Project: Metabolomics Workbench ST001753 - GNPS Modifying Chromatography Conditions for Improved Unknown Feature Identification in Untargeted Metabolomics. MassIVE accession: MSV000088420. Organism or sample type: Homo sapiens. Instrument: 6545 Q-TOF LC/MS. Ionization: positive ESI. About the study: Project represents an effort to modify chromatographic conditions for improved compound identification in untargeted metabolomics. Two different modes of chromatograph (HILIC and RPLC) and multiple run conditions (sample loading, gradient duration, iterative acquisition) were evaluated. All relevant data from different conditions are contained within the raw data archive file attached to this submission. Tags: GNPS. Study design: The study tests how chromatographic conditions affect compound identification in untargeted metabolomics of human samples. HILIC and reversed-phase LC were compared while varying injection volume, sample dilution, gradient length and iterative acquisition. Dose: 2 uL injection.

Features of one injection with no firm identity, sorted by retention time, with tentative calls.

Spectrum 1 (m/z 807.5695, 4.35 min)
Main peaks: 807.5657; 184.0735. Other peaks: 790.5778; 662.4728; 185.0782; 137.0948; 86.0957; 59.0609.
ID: Low-mass fragments fit 86.0957 C5H12N+, 59.0609 C2H7N2+.

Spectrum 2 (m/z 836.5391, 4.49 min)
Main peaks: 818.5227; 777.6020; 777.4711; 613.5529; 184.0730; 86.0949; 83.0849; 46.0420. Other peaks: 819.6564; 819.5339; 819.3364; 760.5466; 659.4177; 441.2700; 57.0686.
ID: Neutral losses: H2O to 818.5227. Low-mass fragments fit 83.0849 C6H11+.

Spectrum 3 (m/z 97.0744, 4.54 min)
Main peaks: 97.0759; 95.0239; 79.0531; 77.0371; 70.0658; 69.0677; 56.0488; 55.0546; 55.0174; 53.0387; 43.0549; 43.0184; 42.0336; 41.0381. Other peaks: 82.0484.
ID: Low-mass fragments fit 56.0488 C3H6N+, 55.0546 C4H7+, 53.0387 C4H5+, 43.0549 C3H7+, 41.0381 C3H5+.

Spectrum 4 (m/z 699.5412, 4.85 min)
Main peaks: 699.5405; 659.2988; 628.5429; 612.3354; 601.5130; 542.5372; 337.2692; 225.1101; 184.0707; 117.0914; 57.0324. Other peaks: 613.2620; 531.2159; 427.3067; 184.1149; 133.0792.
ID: Assigned ions: 117.0914 C6H13O2+, 57.0324 C3H5O+. Tentative composition C39H76N2O6P+.

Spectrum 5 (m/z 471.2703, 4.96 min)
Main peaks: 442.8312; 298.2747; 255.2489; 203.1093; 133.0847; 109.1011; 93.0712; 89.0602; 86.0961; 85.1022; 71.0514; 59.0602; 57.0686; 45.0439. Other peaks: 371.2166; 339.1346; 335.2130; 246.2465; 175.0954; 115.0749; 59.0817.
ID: Low-mass fragments fit 109.1011 C8H13+, 89.0602 C4H9O2+, 85.1022 C6H13+, 59.0602 C2H7N2+, 57.0686 C4H9+.

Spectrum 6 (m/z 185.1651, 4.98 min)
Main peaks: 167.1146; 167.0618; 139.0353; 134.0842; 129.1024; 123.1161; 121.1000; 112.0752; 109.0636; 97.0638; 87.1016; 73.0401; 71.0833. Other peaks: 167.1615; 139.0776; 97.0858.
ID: Neutral losses: C4H8 to 129.1024. Low-mass fragments fit 73.0401 C2H5N2O+.

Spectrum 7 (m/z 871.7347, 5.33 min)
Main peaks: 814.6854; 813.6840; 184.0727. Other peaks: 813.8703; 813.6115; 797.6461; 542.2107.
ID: Tentative composition C49H100N4O6P+. Another ion of the same compound would help confirm this. (p = 0.56)

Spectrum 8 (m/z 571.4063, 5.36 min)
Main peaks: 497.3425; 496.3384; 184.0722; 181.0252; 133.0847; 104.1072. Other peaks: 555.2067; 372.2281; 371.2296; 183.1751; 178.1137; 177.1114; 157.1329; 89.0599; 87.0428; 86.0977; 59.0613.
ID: Low-mass fragments fit 104.1072 C5H14NO+, 89.0599 C4H9O2+, 87.0428 C4H7O2+, 59.0613 C2H7N2+.
